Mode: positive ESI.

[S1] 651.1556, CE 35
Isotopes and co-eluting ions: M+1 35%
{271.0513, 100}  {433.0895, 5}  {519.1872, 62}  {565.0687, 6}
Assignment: The ion is C29H31O17+. A better scan would help confirm this. Much of the strong signal is not assigned to this ion. Observed at 5082 s.

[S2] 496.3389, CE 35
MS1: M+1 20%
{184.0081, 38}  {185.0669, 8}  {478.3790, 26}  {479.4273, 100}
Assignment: Best ion formula, uncertain: C24H51NO7P+. Much of the strong signal is not assigned to this ion. Observed at 5229 s.

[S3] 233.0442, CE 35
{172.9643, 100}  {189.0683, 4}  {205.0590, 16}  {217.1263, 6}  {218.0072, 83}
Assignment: The ion is C12H9O5+. A better scan would help confirm this. Much of the strong signal is not assigned to this ion. Observed at 5178 s.

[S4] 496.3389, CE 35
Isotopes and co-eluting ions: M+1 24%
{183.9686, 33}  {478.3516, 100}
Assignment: Best ion formula, uncertain: C24H51NO7P+. A better scan would help confirm this. Much of the strong signal is not assigned to this ion. Observed at 5193 s.

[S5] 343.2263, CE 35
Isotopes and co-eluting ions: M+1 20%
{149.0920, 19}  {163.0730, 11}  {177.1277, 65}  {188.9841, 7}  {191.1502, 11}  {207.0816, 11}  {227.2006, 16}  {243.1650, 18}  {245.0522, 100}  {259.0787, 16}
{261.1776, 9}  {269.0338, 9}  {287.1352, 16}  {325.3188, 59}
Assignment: Best ion formula, uncertain: C22H31O3+. Much of the strong signal is not assigned to this ion. Observed at 5096 s.

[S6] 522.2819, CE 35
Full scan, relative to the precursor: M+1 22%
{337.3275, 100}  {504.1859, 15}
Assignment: Best ion formula, uncertain: C24H45NO9P+. A better scan would help confirm this. Much of the strong signal is not assigned to this ion. Observed at 5193 s.

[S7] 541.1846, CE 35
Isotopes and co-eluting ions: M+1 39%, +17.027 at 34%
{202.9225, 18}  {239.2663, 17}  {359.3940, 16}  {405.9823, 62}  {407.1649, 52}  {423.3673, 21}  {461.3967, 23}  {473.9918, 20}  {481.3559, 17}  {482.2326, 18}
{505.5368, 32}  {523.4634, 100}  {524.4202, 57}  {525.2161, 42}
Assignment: Best ion formula, uncertain: C32H29O8+. This ion alone may not settle the call. Much of the strong signal is not assigned to this ion. Observed at 5238 s.

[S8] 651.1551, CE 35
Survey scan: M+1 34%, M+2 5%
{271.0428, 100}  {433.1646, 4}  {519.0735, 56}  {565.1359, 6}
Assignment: The ion is C29H31O17+. A better scan would help confirm this. Observed at 5152 s.

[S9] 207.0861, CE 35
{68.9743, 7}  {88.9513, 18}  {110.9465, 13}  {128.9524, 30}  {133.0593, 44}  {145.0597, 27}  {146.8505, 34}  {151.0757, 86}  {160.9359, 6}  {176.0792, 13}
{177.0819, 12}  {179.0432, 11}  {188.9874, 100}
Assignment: The ion is C8H15O6+. A better scan would help confirm this. Much of the strong signal is not assigned to this ion. The spectrum may be mixed. Observed at 5122 s.

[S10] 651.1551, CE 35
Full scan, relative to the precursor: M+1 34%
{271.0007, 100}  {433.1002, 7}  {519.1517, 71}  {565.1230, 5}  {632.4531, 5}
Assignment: The ion is C29H31O17+. A better scan would help confirm this. Observed at 5221 s.

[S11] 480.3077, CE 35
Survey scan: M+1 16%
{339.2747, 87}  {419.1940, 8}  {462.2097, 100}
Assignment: Best ion formula, uncertain: C23H47NO7P+. A better scan would help confirm this. Much of the strong signal is not assigned to this ion. Observed at 5161 s.

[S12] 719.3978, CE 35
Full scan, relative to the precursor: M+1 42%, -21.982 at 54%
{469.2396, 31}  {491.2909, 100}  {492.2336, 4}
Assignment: No confident formula. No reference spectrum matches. Observed at 5079 s.

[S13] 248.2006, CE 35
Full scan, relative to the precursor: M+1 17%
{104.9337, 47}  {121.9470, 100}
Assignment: The ion is C16H26NO+. A better scan would help confirm this. Much of the strong signal is not assigned to this ion. Observed at 5193 s.

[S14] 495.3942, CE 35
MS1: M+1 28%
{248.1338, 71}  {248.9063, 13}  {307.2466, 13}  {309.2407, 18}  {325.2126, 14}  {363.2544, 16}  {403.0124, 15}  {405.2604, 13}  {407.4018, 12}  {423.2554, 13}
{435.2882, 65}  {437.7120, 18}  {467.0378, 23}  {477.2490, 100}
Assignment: Best ion formula, uncertain: C32H51N2O2+. This ion alone may not settle the call. Much of the strong signal is not assigned to this ion. Observed at 5181 s.

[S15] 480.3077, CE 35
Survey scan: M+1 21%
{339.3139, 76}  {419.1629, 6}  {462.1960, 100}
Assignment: Best ion formula, uncertain: C23H47NO7P+. A better scan would help confirm this. Much of the strong signal is not assigned to this ion. Observed at 5159 s.

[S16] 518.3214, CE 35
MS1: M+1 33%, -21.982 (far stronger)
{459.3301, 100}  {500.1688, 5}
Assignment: Best ion formula, uncertain: C24H50NNaO7P+. Observed at 5216 s.

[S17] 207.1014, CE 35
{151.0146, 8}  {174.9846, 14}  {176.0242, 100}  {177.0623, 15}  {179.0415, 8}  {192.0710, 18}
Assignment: The ion is C12H15O3+. A better scan would help confirm this. Much of the strong signal is not assigned to this ion. Observed at 5153 s.

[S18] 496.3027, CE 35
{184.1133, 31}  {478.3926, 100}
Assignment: Best ion formula, uncertain: C23H47NO8P+. A better scan would help confirm this. Much of the strong signal is not assigned to this ion. The spectrum may be mixed. Observed at 5214 s.

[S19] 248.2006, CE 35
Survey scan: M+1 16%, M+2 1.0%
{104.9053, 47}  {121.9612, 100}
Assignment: The ion is C16H26NO+. A better scan would help confirm this. Much of the strong signal is not assigned to this ion. Observed at 5195 s.

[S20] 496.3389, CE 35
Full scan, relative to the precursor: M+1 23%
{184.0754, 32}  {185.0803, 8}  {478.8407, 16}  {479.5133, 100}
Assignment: Best ion formula, uncertain: C24H51NO7P+. Much of the strong signal is not assigned to this ion. Observed at 5197 s.

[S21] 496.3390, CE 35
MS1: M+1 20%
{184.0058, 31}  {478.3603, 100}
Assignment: Best ion formula, uncertain: C24H51NO7P+. A better scan would help confirm this. Much of the strong signal is not assigned to this ion. Observed at 5225 s.

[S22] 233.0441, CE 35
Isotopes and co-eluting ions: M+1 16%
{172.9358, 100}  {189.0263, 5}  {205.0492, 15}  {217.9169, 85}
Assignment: Likely inorganic or metal-containing ion. Observed at 5212 s.

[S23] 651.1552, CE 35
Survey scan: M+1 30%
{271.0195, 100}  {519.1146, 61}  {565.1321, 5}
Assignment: The ion is C29H31O17+. A better scan would help confirm this. Much of the strong signal is not assigned to this ion. Observed at 5116 s.

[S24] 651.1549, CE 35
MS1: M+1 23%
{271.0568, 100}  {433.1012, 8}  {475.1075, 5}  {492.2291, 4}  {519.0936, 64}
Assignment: The ion is C29H31O17+. A better scan would help confirm this. Observed at 5185 s.

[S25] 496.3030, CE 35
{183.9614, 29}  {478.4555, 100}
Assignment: Best ion formula, uncertain: C23H47NO8P+. A better scan would help confirm this. Much of the strong signal is not assigned to this ion. The spectrum may be mixed. Observed at 5215 s.

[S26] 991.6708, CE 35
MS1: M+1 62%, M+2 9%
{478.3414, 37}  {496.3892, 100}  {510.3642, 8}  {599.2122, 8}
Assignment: A weak lead: LPC 16:0, C24H50NO7P, [2M+H]+. This ion alone may not settle the call. Observed at 5208 s.

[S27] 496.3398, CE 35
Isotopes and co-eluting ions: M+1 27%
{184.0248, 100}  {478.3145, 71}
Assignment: Best ion formula, uncertain: C24H51NO7P+. A better scan would help confirm this. Observed at 5089 s.

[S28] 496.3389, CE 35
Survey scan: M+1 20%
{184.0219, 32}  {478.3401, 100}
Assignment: Best ion formula, uncertain: C24H51NO7P+. A better scan would help confirm this. Much of the strong signal is not assigned to this ion. Observed at 5227 s.

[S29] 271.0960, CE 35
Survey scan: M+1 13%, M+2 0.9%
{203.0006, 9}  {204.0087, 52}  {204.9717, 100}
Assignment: The ion is C16H15O4+. A better scan would help confirm this. Much of the strong signal is not assigned to this ion. Observed at 5240 s.

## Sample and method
Listed for the study as a whole: Petroselinum crispum, blank sample
MS platform: LTQ-FT (Thermo Fisher Scientific)
Sample: treatment: greenhouse grown, 34S labeled; organism: Petroselinum crispum; cultivar: Paramount
Study: LC-MS analysis of parsley
